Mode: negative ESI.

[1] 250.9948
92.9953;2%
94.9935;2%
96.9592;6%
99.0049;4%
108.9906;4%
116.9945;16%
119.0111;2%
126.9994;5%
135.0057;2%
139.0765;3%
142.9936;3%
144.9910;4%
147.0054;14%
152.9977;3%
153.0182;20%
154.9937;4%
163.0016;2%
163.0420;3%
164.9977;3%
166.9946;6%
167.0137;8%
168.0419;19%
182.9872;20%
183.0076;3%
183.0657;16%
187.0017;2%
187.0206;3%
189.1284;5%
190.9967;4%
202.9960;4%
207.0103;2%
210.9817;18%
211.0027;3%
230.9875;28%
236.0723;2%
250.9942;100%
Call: Best ion formula, uncertain: C7H2F7O2-. The spectrum may be mixed. RT 326 s. CE 40.

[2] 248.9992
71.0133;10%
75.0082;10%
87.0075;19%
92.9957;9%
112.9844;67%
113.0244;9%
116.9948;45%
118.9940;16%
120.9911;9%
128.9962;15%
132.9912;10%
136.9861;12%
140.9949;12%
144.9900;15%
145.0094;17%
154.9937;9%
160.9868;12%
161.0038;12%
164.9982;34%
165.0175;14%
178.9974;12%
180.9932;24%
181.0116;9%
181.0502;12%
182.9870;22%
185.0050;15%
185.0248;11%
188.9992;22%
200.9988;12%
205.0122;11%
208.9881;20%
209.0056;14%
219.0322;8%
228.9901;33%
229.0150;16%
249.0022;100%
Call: No annotation. The spectrum may be mixed. RT 326 s. CE 40.

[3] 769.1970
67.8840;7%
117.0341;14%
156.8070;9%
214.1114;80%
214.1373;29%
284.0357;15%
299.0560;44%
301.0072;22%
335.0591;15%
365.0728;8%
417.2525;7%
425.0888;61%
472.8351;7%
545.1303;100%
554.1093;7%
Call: Ion formula C37H37O18-; adduct and structure open. This scan alone may not settle the call. RT 326 s. CE 40.

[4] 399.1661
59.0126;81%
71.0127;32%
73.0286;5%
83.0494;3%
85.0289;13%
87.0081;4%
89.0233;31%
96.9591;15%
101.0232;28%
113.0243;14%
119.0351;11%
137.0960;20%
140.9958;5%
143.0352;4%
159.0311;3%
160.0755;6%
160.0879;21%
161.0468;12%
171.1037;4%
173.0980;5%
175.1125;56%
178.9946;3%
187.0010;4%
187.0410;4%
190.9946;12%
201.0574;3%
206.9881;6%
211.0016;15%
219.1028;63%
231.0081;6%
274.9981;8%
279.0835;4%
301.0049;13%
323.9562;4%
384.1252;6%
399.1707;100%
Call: Unknown. RT 327 s. CE 40.

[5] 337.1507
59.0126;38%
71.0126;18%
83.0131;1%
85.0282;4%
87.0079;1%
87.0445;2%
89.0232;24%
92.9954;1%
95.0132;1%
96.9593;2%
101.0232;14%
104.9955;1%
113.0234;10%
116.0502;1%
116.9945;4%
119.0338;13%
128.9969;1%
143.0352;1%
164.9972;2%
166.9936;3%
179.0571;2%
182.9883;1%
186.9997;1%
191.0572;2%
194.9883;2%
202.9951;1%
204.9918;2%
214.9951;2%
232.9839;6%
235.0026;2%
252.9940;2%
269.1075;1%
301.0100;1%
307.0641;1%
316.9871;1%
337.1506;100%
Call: No confident match or formula. The spectrum may be mixed. RT 327 s. CE 40.

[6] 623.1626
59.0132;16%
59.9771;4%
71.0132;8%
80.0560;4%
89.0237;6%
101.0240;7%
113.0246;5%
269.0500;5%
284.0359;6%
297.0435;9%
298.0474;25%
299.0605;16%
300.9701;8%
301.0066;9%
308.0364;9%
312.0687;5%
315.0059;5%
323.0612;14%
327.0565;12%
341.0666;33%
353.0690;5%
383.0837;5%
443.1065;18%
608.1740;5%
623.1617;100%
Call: No confident match or formula. RT 327 s. CE 40.

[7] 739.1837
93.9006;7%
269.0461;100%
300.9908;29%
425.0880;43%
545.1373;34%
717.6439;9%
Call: Formula candidates: C31H35N2O19- (83% of fragment height). Top candidate: [M-H]- of C31H36N2O19. RT 327 s. CE 40.

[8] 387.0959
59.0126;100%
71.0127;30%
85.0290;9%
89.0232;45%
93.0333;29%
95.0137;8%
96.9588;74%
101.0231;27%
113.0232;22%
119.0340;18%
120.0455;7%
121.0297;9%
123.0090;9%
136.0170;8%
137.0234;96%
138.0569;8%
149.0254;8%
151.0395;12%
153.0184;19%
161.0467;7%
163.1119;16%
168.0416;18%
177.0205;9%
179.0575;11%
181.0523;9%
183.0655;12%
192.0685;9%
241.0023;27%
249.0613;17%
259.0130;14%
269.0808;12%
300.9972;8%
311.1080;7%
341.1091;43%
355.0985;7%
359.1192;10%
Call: No annotation. The spectrum may be mixed. RT 328 s. CE 40.

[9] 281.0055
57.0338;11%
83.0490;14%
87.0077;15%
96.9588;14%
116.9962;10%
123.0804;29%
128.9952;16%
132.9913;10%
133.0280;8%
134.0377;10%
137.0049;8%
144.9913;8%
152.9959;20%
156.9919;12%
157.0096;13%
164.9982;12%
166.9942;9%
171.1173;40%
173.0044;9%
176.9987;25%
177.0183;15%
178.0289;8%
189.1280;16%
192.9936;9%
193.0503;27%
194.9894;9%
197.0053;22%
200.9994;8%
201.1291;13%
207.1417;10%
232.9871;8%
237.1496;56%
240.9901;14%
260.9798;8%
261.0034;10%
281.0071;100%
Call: Unknown. The spectrum may be mixed. RT 328 s. CE 40.

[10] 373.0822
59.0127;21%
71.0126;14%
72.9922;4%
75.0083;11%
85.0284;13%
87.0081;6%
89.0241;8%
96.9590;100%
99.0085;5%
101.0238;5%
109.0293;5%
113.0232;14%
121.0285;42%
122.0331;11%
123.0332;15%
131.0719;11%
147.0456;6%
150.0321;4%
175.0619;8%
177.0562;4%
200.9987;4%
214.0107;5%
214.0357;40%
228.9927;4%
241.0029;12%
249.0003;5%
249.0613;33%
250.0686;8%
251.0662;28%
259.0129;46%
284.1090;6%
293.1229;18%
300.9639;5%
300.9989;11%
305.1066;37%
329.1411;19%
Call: C12H21O11S-; most likely C12H22O11S as [M-H]-. No structure assigned. The spectrum may be mixed. RT 328 s. CE 40.

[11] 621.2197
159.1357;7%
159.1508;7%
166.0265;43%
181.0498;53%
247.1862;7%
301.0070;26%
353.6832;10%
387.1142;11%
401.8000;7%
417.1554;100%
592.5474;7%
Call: Best ion formula, uncertain: C30H37O14-. RT 328 s. CE 40.

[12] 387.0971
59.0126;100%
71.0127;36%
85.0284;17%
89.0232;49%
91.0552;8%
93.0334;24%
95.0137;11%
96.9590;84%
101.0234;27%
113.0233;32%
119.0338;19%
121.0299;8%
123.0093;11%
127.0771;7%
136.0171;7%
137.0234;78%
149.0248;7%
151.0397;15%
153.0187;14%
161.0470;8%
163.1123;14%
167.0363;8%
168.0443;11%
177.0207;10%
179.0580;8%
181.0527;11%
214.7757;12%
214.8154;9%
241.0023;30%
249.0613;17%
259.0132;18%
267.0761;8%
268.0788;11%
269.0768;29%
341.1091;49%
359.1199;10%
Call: Unassigned. The spectrum may be mixed. RT 329 s. CE 40.

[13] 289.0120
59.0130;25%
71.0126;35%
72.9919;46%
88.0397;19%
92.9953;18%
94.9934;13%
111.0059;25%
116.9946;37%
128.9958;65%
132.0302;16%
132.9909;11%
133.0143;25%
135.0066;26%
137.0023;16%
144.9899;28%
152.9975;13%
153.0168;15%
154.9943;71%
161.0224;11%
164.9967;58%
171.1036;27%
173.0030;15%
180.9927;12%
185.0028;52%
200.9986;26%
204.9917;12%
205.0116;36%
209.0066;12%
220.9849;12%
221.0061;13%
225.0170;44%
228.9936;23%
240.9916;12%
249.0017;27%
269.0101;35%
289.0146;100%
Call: Not annotated. The spectrum may be mixed. RT 329 s. CE 40.

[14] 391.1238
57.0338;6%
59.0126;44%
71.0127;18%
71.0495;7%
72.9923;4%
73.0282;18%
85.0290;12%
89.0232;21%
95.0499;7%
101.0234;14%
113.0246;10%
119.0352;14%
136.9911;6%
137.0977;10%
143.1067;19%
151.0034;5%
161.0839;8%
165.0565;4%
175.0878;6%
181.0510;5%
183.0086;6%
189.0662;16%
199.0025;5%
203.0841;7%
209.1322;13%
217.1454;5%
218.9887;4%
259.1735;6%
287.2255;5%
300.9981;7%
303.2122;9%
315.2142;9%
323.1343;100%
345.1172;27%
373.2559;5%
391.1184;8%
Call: Unassigned. The spectrum may be mixed. RT 329 s. CE 40.

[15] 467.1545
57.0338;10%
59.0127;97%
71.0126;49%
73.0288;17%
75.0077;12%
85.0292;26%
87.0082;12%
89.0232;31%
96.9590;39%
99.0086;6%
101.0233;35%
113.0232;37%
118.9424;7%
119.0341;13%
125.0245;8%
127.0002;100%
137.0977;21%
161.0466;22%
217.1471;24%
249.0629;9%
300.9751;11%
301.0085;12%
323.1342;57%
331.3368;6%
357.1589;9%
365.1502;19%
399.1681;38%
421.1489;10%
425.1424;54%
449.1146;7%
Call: Reads as magnesium adduct ion (MgC18H32O10Cl-). Estimated probability 0.51. The spectrum may be mixed. RT 330 s. CE 40.

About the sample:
Source: Triticum aestivum
Mass spectrometer: Thermo Q Exactive HF-X Orbitrap
Study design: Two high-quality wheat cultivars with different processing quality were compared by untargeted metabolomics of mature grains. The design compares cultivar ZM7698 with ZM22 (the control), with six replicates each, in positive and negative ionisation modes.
Material: grain
Strain: Zhoumai 22
Extract: 80% methanol
Method: negative polarity, C18
Sample metadata: chromatography: Reversed phase; Thermo Hypersil GOLD C18 (100 x 2.1mm, 1.9um)
Title: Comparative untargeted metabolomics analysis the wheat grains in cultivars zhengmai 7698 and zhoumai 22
